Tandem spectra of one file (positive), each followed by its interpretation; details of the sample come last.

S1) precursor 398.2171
top: 149.060 [C9H9O2+]
high: 95.086 [C7H11+]; 105.034 [C7H5O+]; 139.075 [C8H11O2+]; 215.128 [C11H19O4+]
mid: 67.055 [C5H7+]; 81.070 [C6H9+]; 97.101 [C7H13+]; 199.097 [C10H15O4+]; 337.163; 379.316
low: 57.071 [C4H9+]; 69.070 [C5H9+]; 93.070 [C7H9+]; 107.086 [C8H11+]; 112.068; 222.810; 345.905; 381.285
Which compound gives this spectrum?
Tentative composition C20H32NO7+. Retention 322 s.

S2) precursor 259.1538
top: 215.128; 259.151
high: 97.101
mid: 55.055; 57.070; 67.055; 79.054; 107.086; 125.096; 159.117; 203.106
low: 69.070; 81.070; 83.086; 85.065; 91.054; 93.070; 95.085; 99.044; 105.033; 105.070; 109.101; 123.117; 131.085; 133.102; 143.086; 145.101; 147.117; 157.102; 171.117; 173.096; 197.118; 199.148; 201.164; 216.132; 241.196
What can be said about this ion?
Mass differences fit C6H10O5 to 97.101. Formula candidates: C13H23O5+ (93% of fragment height). If right, neutral C13H22O5, [M+H]+. Under C13H23O5+: peaks explained: 215.128 C11H19O4+, 197.118 C11H17O3+, 173.096 C12H13O+, 159.117 C12H15+, 147.117 C11H15+, 145.101 C11H13+, 143.086 C11H11+, 133.102 C10H13+, 131.085 C10H11+, 125.096 C8H13O+, 123.117 C9H15+, 109.101 C8H13+, 107.086 C8H11+, 105.070 C8H9+, 105.033 C7H5O+, 97.101 C7H13+, 95.085 C7H11+, 93.070 C7H9+, 85.065 C5H9O+, 83.086 C6H11+, 81.070 C6H9+, 79.054 C6H7+, 69.070 C5H9+, 67.055 C5H7+, 57.070 C4H9+, 55.055 C4H7+. Retention 322 s.

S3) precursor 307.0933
top: 307.094 [C17H16NaO4+ precursor]
mid: 135.021; 185.137; 289.180
low: 57.070 [C4H9+]; 60.988; 67.054 [C5H7+]; 71.049 [C4H7O+]; 71.086 [C5H11+]; 81.070 [C6H9+]; 83.086 [C6H11+]; 85.065 [C5H9O+]; 85.084; 93.070 [C7H9+]; 95.049 [C6H7O+]; 95.086 [C7H11+]; 97.065 [C6H9O+]; 99.081 [C6H11O+]; 105.034 [C7H5O+]; 105.070 [C8H9+]; 107.049 [C7H7O+]; 107.085 [C8H11+]; 109.065 [C7H9O+]; 109.101; 117.070 [C9H9+]; 123.080 [C8H11O+]; 135.117; 144.109; 151.076 [C9H11O2+]; 161.096 [C11H13O+]; 191.107; 193.086 [C11H13O3+]; 195.041 [C11H8NaO2+]; 243.177; 271.169; 289.211
Annotation?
Tentative composition C17H16NaO4+. Retention 322 s.

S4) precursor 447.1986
top: 447.199 [C22H32NaO8+ precursor]
mid: 276.233
low: 55.055 [C4H7+]; 57.070 [C4H9+]; 67.055 [C5H7+]; 71.049 [C4H7O+]; 71.086 [C5H11+]; 75.906; 89.060 [C4H9O2+]; 95.049 [C6H7O+]; 95.085 [C7H11+]; 107.085 [C8H11+]; 125.096 [C8H13O+]; 155.108; 179.106 [C11H15O2+]; 314.987; 421.119
Best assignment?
Tentative composition C22H32NaO8+. Retention 323 s.

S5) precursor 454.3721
top: 413.268
high: 69.070 [C5H9+]; 83.086 [C6H11+]; 89.060 [C4H9O2+]; 133.086 [C6H13O3+]
mid: 81.070 [C6H9+]; 97.101 [C7H13+]; 107.086 [C8H11+]; 109.101 [C8H13+]; 111.117 [C8H15+]; 121.101 [C9H13+]; 163.075 [C10H11O2+]; 239.149 [C10H23O6+]; 414.271; 419.339 [C23H47O6+ loss of H2O + NH3]
low: 55.055 [C4H7+]; 57.070 [C4H9+]; 93.070 [C7H9+]; 99.044 [C5H7O2+]; 135.117 [C10H15+]; 138.028; 149.060 [C9H9O2+]; 177.839; 242.120; 244.289
What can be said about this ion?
Tentative composition C23H52NO7+. Retention 323 s.

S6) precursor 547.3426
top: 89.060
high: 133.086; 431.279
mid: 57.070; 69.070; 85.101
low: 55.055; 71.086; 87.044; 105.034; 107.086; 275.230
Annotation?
Small ions: 133.086 C6H13O3+, 107.086 C8H11+, 89.060 C4H9O2+, 87.044 C4H7O2+, 85.101 C6H13+, 71.086 C5H11+, 69.070 C5H9+, 57.070 C4H9+, 55.055 C4H7+. Commonly read as 133.086 (polyethylene glycol unit), 89.060 (polyethylene glycol unit), though other structures fit. Retention 324 s.

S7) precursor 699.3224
top: 95.049 [C6H7O+]; 279.174 [C20H23O+]
high: 79.054 [C6H7+]; 91.054 [C7H7+]; 93.070 [C7H9+]; 105.070 [C8H9+]; 117.070 [C9H9+]; 129.070 [C10H9+]; 339.197 [C22H27O3+]
mid: 67.054 [C5H7+]; 83.049 [C5H7O+]; 119.086 [C9H11+]; 131.086 [C10H11+]; 143.085 [C11H11+]; 155.086 [C12H11+]; 157.101 [C12H13+]; 167.085 [C13H11+]; 169.100 [C13H13+]; 181.102 [C14H13+]; 193.101 [C15H13+]; 195.117 [C15H15+]; 221.133 [C17H17+]
low: 71.049 [C4H7O+]; 81.070 [C6H9+]; 87.044 [C4H7O2+]; 89.060 [C4H9O2+]; 135.080 [C9H11O+]; 141.070 [C11H9+]; 145.102 [C11H13+]; 173.097; 205.101 [C16H13+]; 209.132 [C16H17+]; 237.164 [C18H21+]; 261.164 [C20H21+]; 447.347 [C28H47O4+]; 686.340
Which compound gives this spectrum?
Tentative composition C34H51O15+. Retention 324 s.

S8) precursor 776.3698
top: 279.174 [C20H23O+]; 339.195 [C22H27O3+]
high: 91.054 [C7H7+]; 95.049 [C6H7O+]
mid: 67.054 [C5H7+]; 79.054 [C6H7+]; 81.034 [C5H5O+]; 81.070 [C6H9+]; 93.070 [C7H9+]; 105.070 [C8H9+]; 117.070 [C9H9+]; 129.070 [C10H9+]; 131.085 [C10H11+]; 155.086 [C12H11+]; 157.102 [C12H13+]; 167.086 [C13H11+]; 181.101 [C14H13+]; 195.117 [C15H15+]; 221.132 [C17H17+]
low: 55.055 [C4H7+]; 83.049 [C5H7O+]; 86.901; 89.059 [C4H9O2+]; 97.065 [C6H9O+]; 109.065 [C7H9O+]; 119.086 [C9H11+]; 133.102 [C10H13+]; 141.070 [C11H9+]; 143.085 [C11H11+]; 169.101 [C13H13+]; 193.102 [C15H13+]; 201.953; 237.164 [C18H21+]; 261.163 [C20H21+]; 280.179; 399.216 [C24H31O5+]
Which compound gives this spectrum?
Ion C36H58NO17+, likely [M+NH4]+ of C36H54O17; structure open. Retention 324 s.

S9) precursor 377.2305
top: 377.230 [C22H33O5+ precursor]
mid: 107.085 [C8H11+]; 209.118 [C12H17O3+]; 336.125; 359.222 [C22H31O4+ loss of H2O]
low: 69.070 [C5H9+]; 71.937; 78.998; 89.060; 91.055 [C7H7+]; 93.070 [C7H9+]; 95.086 [C7H11+]; 105.034 [C7H5O+]; 109.065 [C7H9O+]; 109.101 [C8H13+]; 121.101 [C9H13+]; 123.081 [C8H11O+]; 127.113 [C8H15O+]; 149.096 [C10H13O+]; 189.129; 233.047; 234.082; 354.137; 356.906
What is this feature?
Ion C22H33O5+, likely [M+H]+ of C22H32O5; structure open. A better scan would help confirm this. Retention 326 s.

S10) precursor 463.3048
top: 89.060
high: 69.070 [C5H9+]; 133.086
mid: 57.070 [C4H9+]; 81.070 [C6H9+]; 83.086 [C6H11+]; 95.086 [C7H11+]; 97.101 [C7H13+]
low: 55.055 [C4H7+]; 71.086 [C5H11+]; 87.044 [C4H7O2+]; 91.054 [C7H7+]; 93.070 [C7H9+]; 97.065 [C6H9O+]; 99.081 [C6H11O+]; 105.070 [C8H9+]; 107.085 [C8H11+]; 109.101 [C8H13+]; 111.117 [C8H15+]; 119.086 [C9H11+]; 125.097 [C8H13O+]; 125.133 [C9H17+]; 145.828; 147.117 [C11H15+]; 164.107; 177.113; 388.086; 431.010
Which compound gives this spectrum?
Tentative composition C27H43O6+. Retention 327 s.

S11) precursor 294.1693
top: 294.170 [C16H24NO4+ precursor]
high: 196.097 [C10H14NO3+ loss of C6H10O]
mid: 71.086 [C5H11+]
low: 55.055 [C4H7+]; 57.070 [C4H9+]; 67.055 [C5H7+]; 69.070 [C5H9+]; 79.054 [C6H7+]; 81.070 [C6H9+]; 83.086 [C6H11+]; 91.054 [C7H7+]; 93.070 [C7H9+]; 95.049 [C6H7O+]; 95.086 [C7H11+]; 99.080 [C6H11O+]; 105.070 [C8H9+]; 107.086 [C8H11+]; 109.101 [C8H13+]; 119.086 [C9H11+]; 121.101 [C9H13+]; 123.081 [C8H11O+]; 131.086 [C10H11+]; 133.101 [C10H13+]; 135.117 [C10H15+]; 137.097; 149.096 [C10H13O+]; 151.112 [C10H15O+]; 166.050 [C8H8NO3+]; 167.058; 180.065 [C9H10NO3+]; 197.101; 247.207; 266.212; 275.201; 276.200; 277.217
Identity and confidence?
Tentative composition C16H24NO4+. Retention 327 s.

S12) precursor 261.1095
top: 261.109 [C13H18NaO4+ precursor]
mid: 243.211
low: 55.055 [C4H7+]; 57.070 [C4H9+]; 67.055 [C5H7+]; 69.070 [C5H9+]; 79.054 [C6H7+]; 81.070 [C6H9+]; 84.959; 91.054 [C7H7+]; 93.070 [C7H9+]; 95.085 [C7H11+]; 99.081 [C6H11O+]; 105.024; 105.070 [C8H9+]; 107.085 [C8H11+]; 109.101 [C8H13+]; 117.070 [C9H9+]; 119.086 [C9H11+]; 121.101 [C9H13+]; 131.085 [C10H11+]; 133.101 [C10H13+]; 135.080 [C9H11O+]; 135.116 [C10H15+]; 145.101 [C11H13+]; 147.117 [C11H15+]; 149.097 [C10H13O+]; 149.132 [C11H17+]; 159.117 [C12H15+]; 161.132; 173.132; 175.112 [C12H15O+ loss of CH3NaO3]; 175.149; 187.112 [C13H15O+ loss of H3NaO3]; 187.147; 201.164
What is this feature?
Ion C13H18NaO4+, likely [M+Na]+ of C13H18O4; structure open. Retention 327 s.

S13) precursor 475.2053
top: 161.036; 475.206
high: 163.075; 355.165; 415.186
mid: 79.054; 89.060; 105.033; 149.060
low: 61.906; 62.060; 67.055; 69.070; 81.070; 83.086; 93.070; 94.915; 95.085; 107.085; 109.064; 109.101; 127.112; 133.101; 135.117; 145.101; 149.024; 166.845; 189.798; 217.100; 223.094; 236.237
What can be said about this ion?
Mass differences fit C2H4O2 to 415.186. Small ions: 145.101 C11H13+, 135.117 C10H15+, 133.101 C10H13+, 127.112 C8H15O+, 109.101 C8H13+, 107.085 C8H11+, 95.085 C7H11+, 93.070 C7H9+, 89.060 C4H9O2+, 83.086 C6H11+, 81.070 C6H9+, 79.054 C6H7+, 69.070 C5H9+, 67.055 C5H7+. Commonly read as 89.060 (polyethylene glycol unit), though other structures fit. Retention 327 s.

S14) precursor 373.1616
top: 373.161 [C19H26NaO6+ precursor]
mid: 95.086 [C7H11+]; 147.117 [C11H15+]; 355.264
low: 67.055 [C5H7+]; 81.070 [C6H9+]; 83.086 [C6H11+]; 89.060 [C4H9O2+]; 105.033 [C7H5O+]; 105.070 [C8H9+]; 107.085 [C8H11+]; 119.086 [C9H11+]; 121.101 [C9H13+]; 145.101 [C11H13+]; 157.102 [C12H13+]; 159.117 [C12H15+]; 161.079; 161.133 [C12H17+]; 172.199; 199.149 [C15H19+]; 207.759; 227.180 [C17H23+]; 237.159; 245.156; 327.267
Identity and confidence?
Tentative composition C19H26NaO6+. Retention 328 s.

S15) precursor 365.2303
top: 365.230 [C21H33O5+ precursor]
mid: 127.112 [C8H15O+]
low: 51.997; 69.070 [C5H9+]; 71.086 [C5H11+]; 72.957; 81.070 [C6H9+]; 93.070 [C7H9+]; 95.085 [C7H11+]; 109.101 [C8H13+]; 119.085 [C9H11+]; 121.065 [C8H9O+]; 121.101 [C9H13+]; 123.081 [C8H11O+]; 147.117 [C11H15+]; 205.121; 279.196 [C17H27O3+ loss of C4H6O2]; 319.147; 325.273; 347.220; 356.760
Identity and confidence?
Tentative composition C21H33O5+. A better scan would help confirm this. Retention 328 s.

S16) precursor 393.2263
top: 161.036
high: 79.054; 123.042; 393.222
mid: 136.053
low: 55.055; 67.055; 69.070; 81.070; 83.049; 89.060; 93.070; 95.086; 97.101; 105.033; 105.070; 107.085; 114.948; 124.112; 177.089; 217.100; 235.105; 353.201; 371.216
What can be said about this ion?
Tentative composition C22H33O6+. A better scan would help confirm this. Much of the strong signal is not assigned to this ion. Retention 328 s.

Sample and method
Organism: Homo sapiens
Instrument: Q Exactive
Material: feces
Extract: 100% water
Swab type: S2
Method: C18 RP-UHPLC Q Exactive positive
Study: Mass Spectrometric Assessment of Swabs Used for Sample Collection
